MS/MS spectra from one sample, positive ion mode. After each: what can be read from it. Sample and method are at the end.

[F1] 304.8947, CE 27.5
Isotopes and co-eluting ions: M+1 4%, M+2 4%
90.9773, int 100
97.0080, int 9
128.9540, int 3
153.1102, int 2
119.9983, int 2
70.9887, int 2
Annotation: Reads as inorganic or metal-containing ion. Estimated probability 0.65. RT 3.8 min.

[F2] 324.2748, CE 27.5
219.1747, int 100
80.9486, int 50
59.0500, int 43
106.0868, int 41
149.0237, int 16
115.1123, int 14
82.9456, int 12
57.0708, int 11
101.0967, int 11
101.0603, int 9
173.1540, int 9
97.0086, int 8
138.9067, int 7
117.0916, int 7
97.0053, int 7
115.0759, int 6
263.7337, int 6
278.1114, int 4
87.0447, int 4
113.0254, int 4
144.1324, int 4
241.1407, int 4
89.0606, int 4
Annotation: Ion formula C16H38NO5+; adduct and structure open. Some main peaks are unassigned, so the spectrum may be mixed. The spectrum may be mixed. RT 1.2 min.

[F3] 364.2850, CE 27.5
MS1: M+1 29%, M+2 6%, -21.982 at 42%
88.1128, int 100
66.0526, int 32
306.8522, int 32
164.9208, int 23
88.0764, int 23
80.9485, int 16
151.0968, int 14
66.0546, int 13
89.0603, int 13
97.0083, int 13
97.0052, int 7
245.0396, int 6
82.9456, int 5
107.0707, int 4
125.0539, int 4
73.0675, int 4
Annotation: Ion formula C22H38NO3+; adduct and structure open. RT 1.5 min.

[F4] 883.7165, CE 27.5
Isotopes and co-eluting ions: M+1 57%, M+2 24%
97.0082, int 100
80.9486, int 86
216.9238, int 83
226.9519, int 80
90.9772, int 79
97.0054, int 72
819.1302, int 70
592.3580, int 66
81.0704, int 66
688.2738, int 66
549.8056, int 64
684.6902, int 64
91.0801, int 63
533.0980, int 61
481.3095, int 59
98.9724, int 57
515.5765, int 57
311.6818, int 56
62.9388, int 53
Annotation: Ion formula C54H100KO6+; adduct and structure open. Another ion of the same compound would help confirm this. Some main peaks are unassigned, so the spectrum may be mixed. RT 20.9 min.

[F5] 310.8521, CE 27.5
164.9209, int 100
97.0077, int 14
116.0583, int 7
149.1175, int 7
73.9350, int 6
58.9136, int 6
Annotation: Reads as inorganic or metal-containing ion. Estimated probability 0.65. The spectrum may be mixed. RT 33.5 min.

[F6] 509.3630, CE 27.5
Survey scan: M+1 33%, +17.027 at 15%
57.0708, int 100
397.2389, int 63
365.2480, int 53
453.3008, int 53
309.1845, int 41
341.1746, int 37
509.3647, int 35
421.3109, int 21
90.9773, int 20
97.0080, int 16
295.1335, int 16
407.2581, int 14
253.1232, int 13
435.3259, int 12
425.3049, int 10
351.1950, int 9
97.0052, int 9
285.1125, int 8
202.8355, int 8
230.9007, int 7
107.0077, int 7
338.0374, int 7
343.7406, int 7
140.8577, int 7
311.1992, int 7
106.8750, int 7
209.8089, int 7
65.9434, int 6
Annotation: Tentative composition C33H49O4+. Estimated probability 0.73. RT 5.3 min.
Annotated peaks: 509.3647 C33H49O4+ (precursor); 453.3008 C29H41O4+; 421.3109 C29H41O2+; 397.2389 C25H33O4+; 365.2480 C25H33O2+; 295.1335 C19H19O3+; 285.1125 C17H17O4+; 253.1232 C17H17O2+; 57.0708 C4H9+

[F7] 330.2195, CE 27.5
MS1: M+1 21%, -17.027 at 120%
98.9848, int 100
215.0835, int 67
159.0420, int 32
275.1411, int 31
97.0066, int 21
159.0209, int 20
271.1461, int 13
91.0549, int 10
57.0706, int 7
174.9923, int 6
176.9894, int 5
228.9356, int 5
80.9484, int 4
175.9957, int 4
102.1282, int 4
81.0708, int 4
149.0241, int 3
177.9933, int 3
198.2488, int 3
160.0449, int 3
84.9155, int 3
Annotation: Precursor loses C3H9N to 271.1461. Fragments with one fitting formula: 91.0549 C7H7+, 57.0706 C4H9+. Formula: undetermined. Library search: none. RT 18.0 min.

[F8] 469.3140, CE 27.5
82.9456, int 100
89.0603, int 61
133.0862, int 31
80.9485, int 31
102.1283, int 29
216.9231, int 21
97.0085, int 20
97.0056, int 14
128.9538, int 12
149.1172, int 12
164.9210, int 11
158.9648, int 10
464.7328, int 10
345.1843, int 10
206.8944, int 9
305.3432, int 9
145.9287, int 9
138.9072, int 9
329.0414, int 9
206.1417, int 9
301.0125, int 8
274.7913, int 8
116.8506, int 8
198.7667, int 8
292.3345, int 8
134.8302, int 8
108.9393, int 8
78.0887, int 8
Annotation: Fragments with one fitting formula: 133.0862 C6H13O3+, 102.1283 C6H16N+, 89.0603 C4H9O2+. Often a marker: 133.0862 (polyethylene glycol unit), 89.0603 (polyethylene glycol unit); isomers are possible. Formula: undetermined. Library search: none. RT 4.0 min.

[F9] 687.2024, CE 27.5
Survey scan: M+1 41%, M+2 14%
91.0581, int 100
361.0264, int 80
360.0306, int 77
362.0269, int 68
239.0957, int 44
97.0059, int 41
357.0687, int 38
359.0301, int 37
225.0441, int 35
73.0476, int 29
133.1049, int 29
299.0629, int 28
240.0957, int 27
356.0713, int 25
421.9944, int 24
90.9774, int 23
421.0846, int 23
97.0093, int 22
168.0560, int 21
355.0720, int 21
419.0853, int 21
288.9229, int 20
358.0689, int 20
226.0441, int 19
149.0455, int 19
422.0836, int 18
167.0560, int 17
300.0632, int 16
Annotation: Fragments with one fitting formula: 168.0560 C10H6N3+, 149.0455 C5H9O5+. Formula: undetermined. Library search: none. RT 12.1 min.

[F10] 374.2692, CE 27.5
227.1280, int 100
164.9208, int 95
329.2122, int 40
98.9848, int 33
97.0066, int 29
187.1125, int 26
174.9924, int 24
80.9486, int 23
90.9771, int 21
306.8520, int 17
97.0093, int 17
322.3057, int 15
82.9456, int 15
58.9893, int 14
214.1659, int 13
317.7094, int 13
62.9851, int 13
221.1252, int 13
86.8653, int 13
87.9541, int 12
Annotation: Tentative composition C23H36NO3+. This spectrum alone may not be enough to confirm it. Some main peaks are unassigned, so the spectrum may be mixed. The spectrum may be mixed. RT 2.2 min.

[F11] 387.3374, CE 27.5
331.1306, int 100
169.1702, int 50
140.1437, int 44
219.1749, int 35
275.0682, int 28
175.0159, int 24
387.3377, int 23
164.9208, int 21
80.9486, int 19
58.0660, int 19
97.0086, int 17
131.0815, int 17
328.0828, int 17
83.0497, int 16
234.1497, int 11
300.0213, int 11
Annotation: Fragments with one fitting formula: 169.1702 C10H21N2+, 140.1437 C9H18N+, 83.0497 C5H7O+. Formula: undetermined. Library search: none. The spectrum may be mixed. RT 1.1 min.

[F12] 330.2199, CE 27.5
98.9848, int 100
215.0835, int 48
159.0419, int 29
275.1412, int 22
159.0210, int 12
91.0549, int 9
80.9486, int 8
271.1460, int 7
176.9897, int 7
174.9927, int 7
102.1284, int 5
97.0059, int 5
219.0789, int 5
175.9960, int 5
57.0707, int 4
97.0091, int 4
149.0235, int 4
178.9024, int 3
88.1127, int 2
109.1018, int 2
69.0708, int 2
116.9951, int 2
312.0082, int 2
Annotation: Fragments with one fitting formula: 102.1284 C6H16N+, 91.0549 C7H7+. Formula: undetermined. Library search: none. The spectrum may be mixed. RT 26.5 min.

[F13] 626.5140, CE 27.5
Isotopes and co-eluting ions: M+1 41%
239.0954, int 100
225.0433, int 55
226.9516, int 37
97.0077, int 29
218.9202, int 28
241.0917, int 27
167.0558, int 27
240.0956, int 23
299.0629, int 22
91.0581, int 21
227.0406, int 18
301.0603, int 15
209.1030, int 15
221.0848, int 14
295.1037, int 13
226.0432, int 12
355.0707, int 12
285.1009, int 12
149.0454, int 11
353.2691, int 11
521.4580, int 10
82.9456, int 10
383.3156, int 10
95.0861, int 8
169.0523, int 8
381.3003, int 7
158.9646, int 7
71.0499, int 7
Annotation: Fragments with one fitting formula: 149.0454 C5H9O5+, 95.0861 C7H11+, 71.0499 C4H7O+. Formula: undetermined. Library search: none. RT 12.6 min.

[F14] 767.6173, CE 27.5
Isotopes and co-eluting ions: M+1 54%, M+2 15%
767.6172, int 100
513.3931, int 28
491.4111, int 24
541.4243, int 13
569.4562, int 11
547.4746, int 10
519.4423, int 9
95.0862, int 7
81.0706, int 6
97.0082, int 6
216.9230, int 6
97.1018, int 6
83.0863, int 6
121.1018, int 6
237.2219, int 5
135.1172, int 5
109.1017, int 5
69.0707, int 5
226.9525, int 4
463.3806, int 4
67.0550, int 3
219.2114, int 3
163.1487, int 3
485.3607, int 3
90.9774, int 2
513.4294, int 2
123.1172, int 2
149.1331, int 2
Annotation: Tentative composition C47H84NaO6+. RT 16.1 min.
Annotated peaks: 767.6172 C47H84NaO6+ (precursor); 569.4562 C35H62NaO4+; 547.4746 C35H63O4+; 541.4243 C33H58NaO4+; 513.4294 C32H58NaO3+; 513.3931 C31H54NaO4+; 491.4111 C31H55O4+; 485.3607 C29H50NaO4+; 463.3806 C29H51O4+; 237.2219 C16H29O+; 219.2114 C16H27+; 163.1487 C12H19+; 149.1331 C11H17+; 135.1172 C10H15+; 123.1172 C9H15+; 121.1018 C9H13+; 109.1017 C8H13+; 97.1018 C7H13+; 95.0862 C7H11+; 83.0863 C6H11+; 81.0706 C6H9+; 69.0707 C5H9+; 67.0550 C5H7+

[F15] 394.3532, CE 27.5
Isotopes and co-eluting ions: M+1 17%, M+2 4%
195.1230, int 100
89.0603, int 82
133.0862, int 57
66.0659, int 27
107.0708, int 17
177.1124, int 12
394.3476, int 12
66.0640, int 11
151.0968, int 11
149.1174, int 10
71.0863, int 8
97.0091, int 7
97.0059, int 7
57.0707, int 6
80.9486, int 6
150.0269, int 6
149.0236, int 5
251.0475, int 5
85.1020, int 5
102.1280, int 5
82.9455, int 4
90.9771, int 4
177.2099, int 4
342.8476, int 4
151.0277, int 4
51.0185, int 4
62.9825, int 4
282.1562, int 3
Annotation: C21H48NO5+; most likely C21H44O5 as [M+NH4]+. No structure assigned. Likely class: Organooxygen compounds. Estimated probability 0.88. RT 25.1 min.
Annotated peaks: 195.1230 C8H19O5+; 151.0968 C6H15O4+; 149.1174 C7H17O3+; 107.0708 C4H11O3+; 85.1020 C6H13+; 71.0863 C5H11+; 57.0707 C4H9+
Ranked candidates for C21H44O5 [M+NH4]+: 0.23 2-[2-[2-(2-tridecoxyethoxy)ethoxy]ethoxy]ethanol, CCCCCCCCCCCCCOCCOCCOCCOCCO; 0.04 CCCCCCCCCCCC(C)OCCOCCOCCOCCO (in silico); 0.73 other

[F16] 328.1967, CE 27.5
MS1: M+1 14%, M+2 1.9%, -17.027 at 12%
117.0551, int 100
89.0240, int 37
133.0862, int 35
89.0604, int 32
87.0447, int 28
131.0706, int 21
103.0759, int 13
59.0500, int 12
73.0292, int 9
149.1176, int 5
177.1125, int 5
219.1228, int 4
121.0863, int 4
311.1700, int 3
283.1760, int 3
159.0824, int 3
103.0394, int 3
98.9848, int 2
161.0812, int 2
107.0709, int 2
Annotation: Tentatively COC(=O)COCCOCCOCCOCCOCCO (C13H26O8, [M+NH4]+). Likely class: Carboxylic acids and derivatives. Estimated probability 0.69. RT 0.9 min.
Annotated peaks: 219.1228 C10H19O5+; 177.1125 C8H17O4+; 149.1176 C7H17O3+; 133.0862 C6H13O3+; 131.0706 C6H11O3+; 121.0863 C5H13O3+; 117.0551 C5H9O3+; 103.0759 C5H11O2+; 89.0604 C4H9O2+; 89.0240 C3H5O3+; 87.0447 C4H7O2+; 73.0292 C3H5O2+; 59.0500 C3H7O+
Ranked candidates for C13H26O8 [M+NH4]+: 0.69 COC(=O)COCCOCCOCCOCCOCCO; 0.31 other

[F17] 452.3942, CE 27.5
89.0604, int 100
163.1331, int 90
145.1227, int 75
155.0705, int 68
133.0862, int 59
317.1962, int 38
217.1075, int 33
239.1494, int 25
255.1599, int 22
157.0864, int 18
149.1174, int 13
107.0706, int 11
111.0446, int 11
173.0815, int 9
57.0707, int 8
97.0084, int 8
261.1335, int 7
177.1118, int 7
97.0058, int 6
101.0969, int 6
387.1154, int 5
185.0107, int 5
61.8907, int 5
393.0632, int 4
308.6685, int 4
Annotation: C24H54NO6+; most likely C24H50O6 as [M+NH4]+. No structure assigned. Estimated probability 0.78. The spectrum may be mixed. RT 10.7 min.
Annotated peaks: 239.1494 C10H23O6+; 173.0815 C8H13O4+; 163.1331 C8H19O3+; 157.0864 C8H13O3+; 155.0705 C8H11O3+; 149.1174 C7H17O3+; 145.1227 C8H17O2+; 111.0446 C6H7O2+; 107.0706 C4H11O3+; 101.0969 C6H13O+; 57.0707 C4H9+
Ranked candidates for C24H50O6 [M+NH4]+: 0.15 CCCCCCCCCCCCCCOCCOCCOCCOCCOCCO; 0.09 CCCCCCCCCCOCCOCCOCCOCCOCCOCCCC; 0.76 other

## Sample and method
Source: Homo sapiens
Mass spectrometer: Thermo Q Exactive Orbitrap
Study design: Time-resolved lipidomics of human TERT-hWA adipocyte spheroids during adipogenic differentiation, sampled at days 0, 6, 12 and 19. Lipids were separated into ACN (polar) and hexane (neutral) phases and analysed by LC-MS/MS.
Extract: hexane phase
Material: Adipocyte spheroids
Method: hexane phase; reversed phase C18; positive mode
Time: day 6
Strain: TERT-hWA
Treatment: adipogenic differentiation cocktail
Dataset: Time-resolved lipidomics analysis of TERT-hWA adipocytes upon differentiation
